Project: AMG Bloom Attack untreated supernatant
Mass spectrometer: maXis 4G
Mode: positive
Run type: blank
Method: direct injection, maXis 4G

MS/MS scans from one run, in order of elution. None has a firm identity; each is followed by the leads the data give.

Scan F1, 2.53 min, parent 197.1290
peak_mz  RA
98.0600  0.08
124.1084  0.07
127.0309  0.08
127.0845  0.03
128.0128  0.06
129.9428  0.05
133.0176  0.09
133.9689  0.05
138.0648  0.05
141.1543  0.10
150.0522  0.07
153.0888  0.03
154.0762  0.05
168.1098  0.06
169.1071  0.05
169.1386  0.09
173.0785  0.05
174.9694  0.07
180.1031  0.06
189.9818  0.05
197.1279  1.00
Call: Ion formula probably C10H17N2O2+.

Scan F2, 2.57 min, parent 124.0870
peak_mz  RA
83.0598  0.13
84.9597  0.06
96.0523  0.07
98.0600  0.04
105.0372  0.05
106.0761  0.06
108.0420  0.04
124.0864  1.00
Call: The ion is C6H10N3+.

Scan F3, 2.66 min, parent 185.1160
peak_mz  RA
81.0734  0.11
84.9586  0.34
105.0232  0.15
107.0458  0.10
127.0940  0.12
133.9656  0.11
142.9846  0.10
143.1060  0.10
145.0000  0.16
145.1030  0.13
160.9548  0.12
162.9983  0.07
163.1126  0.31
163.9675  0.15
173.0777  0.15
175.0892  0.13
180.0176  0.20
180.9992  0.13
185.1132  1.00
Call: Neutral losses: C2H2O to 143.1060.

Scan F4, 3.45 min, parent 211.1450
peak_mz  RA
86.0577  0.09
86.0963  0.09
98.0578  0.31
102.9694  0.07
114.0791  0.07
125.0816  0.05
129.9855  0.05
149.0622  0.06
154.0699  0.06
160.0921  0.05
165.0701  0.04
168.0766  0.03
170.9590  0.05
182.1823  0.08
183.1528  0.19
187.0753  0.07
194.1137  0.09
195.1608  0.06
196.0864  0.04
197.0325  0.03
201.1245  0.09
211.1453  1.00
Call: Ion formula probably C11H19N2O2+.

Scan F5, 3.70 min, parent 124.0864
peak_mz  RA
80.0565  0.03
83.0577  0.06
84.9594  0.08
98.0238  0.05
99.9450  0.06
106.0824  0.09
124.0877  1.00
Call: The ion is C6H10N3+. A better scan would help confirm this.

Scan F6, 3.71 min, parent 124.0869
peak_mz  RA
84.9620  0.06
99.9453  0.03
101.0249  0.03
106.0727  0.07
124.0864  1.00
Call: The ion is C6H10N3+. A better scan would help confirm this.

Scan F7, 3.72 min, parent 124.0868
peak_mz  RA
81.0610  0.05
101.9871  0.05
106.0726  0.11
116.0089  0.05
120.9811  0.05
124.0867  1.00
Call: The ion is C6H10N3+. A better scan would help confirm this.

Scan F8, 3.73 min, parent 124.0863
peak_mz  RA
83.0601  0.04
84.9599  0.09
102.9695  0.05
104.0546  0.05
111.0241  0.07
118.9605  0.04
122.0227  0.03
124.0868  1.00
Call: Ion formula probably C6H10N3+. A better scan would help confirm this.
